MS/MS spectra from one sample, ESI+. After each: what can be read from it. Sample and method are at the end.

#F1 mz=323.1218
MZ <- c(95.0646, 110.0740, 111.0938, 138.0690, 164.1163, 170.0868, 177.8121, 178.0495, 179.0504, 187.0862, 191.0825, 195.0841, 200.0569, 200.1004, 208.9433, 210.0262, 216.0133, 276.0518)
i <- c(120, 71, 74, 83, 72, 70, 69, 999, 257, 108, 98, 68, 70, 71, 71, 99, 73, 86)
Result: Ion formula probably C15H19N2O6+. This scan alone may not settle the call. RT = 2.7 min.
Peak formulas, by exact mass: 178.0495: C9H8NO3+ | 187.0862: C11H11N2O+ | 191.0825: C10H11N2O2+

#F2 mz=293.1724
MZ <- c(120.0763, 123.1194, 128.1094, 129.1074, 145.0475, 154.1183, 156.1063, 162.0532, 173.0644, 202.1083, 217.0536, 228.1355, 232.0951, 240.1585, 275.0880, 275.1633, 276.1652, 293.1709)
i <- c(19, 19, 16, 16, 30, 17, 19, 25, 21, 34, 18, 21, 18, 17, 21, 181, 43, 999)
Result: Composition C15H26NaO4+; not identified further. This scan alone may not settle the call. RT = 2.8 min.
Peak formulas, by exact mass: 145.0475: C4H10NaO4+ | 275.1633: C15H24NaO3+ (loss of H2O) | 293.1709: C15H26NaO4+ (precursor)

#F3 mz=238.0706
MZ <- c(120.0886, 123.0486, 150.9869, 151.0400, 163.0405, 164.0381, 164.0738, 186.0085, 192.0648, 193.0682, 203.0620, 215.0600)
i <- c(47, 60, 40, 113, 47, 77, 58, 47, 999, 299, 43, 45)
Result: C11H12NO5+; most likely C11H11NO5 as [M+H]+. No structure assigned. This scan alone may not settle the call. RT = 2.3 min.
Peak formulas, by exact mass: 151.0400: C8H7O3+ (loss of C3H5NO2) | 192.0648: C10H10NO3+ (loss of CH2O2)

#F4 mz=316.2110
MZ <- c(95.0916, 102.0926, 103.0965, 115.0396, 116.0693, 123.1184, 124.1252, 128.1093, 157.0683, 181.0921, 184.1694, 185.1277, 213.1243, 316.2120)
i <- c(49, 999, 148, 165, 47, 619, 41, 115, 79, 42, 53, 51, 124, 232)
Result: Composition C16H30NO5+; not identified further. This scan alone may not settle the call. RT = 2.3 min

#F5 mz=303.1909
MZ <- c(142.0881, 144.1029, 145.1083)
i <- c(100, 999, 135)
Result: C14H27N2O5+; most likely C14H26N2O5 as [M+H]+. No structure assigned. Likely class: Carboxylic acids and derivatives. RT = 2.8 min.
Peak formulas, by exact mass: 144.1029: C7H14NO2+

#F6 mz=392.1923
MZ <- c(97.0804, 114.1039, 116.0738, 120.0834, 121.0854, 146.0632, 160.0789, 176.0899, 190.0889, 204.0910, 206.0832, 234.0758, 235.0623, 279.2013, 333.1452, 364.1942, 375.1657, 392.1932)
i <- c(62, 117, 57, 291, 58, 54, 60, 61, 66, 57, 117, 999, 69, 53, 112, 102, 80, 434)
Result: C18H26N5O5+; most likely C18H25N5O5 as [M+H]+. No structure assigned. Likely class: Carboxylic acids and derivatives. RT = 2.5 min.
Peak formulas, by exact mass: 206.0832: C14H10N2+• | 234.0758: C12H12NO4+ | 333.1452: C17H21N2O5+ (loss of CH5N3) | 375.1657: C18H23N4O5+ (loss of NH3) | 392.1932: C18H26N5O5+ (precursor)
Candidates for C18H25N5O5 [M+H]+, with the chance of each: Estatin A, N=C(N)NCCCCNC(=O)C(Cc1ccccc1)NC(=O)C1OC1C(=O)O: 0.40 | NCCCCN=C(N)NC(=O)C(Cc1ccccc1)NC(=O)C1OC1C(=O)O: 0.14 | not listed: 0.46

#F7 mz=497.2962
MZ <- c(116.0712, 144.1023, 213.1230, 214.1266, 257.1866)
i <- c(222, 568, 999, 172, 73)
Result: Ion formula probably C24H41N4O7+. Likely class: Polypeptides. RT = 2.9 min.
Peak formulas, by exact mass: 116.0712: C5H10NO2+ | 144.1023: C7H14NO2+ | 213.1230: C10H17N2O3+ | 257.1866: C13H25N2O3+

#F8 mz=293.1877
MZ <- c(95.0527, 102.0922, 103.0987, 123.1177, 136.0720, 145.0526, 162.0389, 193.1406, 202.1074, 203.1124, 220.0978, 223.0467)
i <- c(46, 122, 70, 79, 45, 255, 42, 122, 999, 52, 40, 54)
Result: By mass alone: 123.1177 C9H15+, 103.0987 C3H11N4+, 102.0922 C5H12NO+. No confident formula. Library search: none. RT = 2.6 min

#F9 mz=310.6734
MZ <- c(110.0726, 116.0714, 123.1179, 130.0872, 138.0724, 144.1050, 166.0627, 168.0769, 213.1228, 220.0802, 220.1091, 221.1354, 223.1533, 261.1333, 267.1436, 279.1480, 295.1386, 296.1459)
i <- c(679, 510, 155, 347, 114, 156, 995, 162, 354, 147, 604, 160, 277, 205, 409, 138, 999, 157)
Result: No confident formula. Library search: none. RT = 2.8 min

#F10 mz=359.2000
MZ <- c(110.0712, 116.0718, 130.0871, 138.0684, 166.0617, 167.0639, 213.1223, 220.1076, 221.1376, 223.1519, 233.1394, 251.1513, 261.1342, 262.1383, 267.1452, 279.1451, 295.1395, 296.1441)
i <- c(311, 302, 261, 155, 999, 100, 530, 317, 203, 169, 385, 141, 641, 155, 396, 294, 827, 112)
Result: By mass alone: 130.0871 C6H12NO2+, 110.0712 C5H8N3+. No confident formula. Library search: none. RT = 2.9 min

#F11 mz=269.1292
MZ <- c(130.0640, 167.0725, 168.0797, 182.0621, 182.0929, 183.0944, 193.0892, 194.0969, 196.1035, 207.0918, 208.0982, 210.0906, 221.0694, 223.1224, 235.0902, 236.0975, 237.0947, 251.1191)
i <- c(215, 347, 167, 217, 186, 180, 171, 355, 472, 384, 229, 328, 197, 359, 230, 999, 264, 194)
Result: Losses from the precursor: H2O to 251.1191, C2H5NO2 to 194.0969. No confident formula. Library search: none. RT = 2.7 min

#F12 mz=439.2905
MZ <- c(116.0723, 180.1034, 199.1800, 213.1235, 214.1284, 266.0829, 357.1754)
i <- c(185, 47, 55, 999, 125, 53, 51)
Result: [M+H]+ of C22H38N4O5; a weak lead is CCC(C)C(N)C(=O)NC(CC(C)C)C(=O)N1CCCC1C(=O)N1CCCC1C(=O)O or something close to it. Likely class: Polypeptides. RT = 2.8 min.
Peak formulas, by exact mass: 199.1800: C11H23N2O+ | 213.1235: C10H17N2O3+
Candidates for C22H38N4O5 [M+H]+, with the chance of each: CCC(C)C(N)C(=O)NC(CC(C)C)C(=O)N1CCCC1C(=O)N1CCCC1C(=O)O: 0.15 | CCC(C)C(NC(=O)C(N)CC(C)C)C(=O)N1CCCC1C(=O)N1CCCC1C(=O)O (in silico): 0.06 | CC(C)CC(N)C(=O)NC(CC(C)C)C(=O)N1CCCC1C(=O)N1CCCC1C(=O)O (in silico): 0.05 | CCC(C)C(N)C(=O)NC(C(=O)N1CCCC1C(=O)N1CCCC1C(=O)O)C(C)CC (in silico): 0.04 | not listed: 0.70

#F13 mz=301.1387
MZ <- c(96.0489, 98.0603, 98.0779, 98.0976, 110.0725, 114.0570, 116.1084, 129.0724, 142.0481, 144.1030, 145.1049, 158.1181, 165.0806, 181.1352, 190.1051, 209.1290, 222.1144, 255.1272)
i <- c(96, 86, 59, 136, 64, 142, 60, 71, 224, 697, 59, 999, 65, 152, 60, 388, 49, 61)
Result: Ion formula probably C13H21N2O6+. RT = 2.6 min.
Peak formulas, by exact mass: 98.0603: C5H8NO+ | 144.1030: C7H14NO2+ | 158.1181: C8H16NO2+ | 209.1290: C11H17N2O2+ (loss of C2H4O4)

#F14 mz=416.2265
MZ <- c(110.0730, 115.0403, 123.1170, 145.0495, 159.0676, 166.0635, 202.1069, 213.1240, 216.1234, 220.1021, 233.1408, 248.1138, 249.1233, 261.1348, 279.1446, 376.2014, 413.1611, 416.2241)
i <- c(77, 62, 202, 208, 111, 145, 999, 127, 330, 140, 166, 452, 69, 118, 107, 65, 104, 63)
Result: C20H34NO8+; most likely C20H33NO8 as [M+H]+. No structure assigned. This scan alone may not settle the call. RT = 2.9 min.
Peak formulas, by exact mass: 123.1170: C9H15+ | 145.0495: C6H9O4+ | 159.0676: C10H9NO+• | 166.0635: C9H10O3+• | 202.1069: C9H16NO4+ | 216.1234: C10H18NO4+ | 233.1408: C14H19NO2+• | 248.1138: C10H18NO6+ | 261.1348: C12H21O6+ | 279.1446: C12H23O7+ | 416.2241: C20H34NO8+ (precursor)

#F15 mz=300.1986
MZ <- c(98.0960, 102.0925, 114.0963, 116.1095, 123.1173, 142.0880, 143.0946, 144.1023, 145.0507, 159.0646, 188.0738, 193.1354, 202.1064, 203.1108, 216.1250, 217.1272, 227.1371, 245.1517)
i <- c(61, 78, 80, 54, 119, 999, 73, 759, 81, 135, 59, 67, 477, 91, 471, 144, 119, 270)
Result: By mass alone: 144.1023 C7H14NO2+, 123.1173 C9H15+, 98.0960 C6H12N+. No confident formula. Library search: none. RT = 2.8 min

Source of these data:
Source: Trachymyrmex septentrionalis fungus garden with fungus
Mass spectrometer: maXis
Extract: dichloromethane-methanol 2:1
Method: C18 reverse phase, ESI positive, maXis Q-TOF
Strain: JKS1884
Material: fungus garden
Title: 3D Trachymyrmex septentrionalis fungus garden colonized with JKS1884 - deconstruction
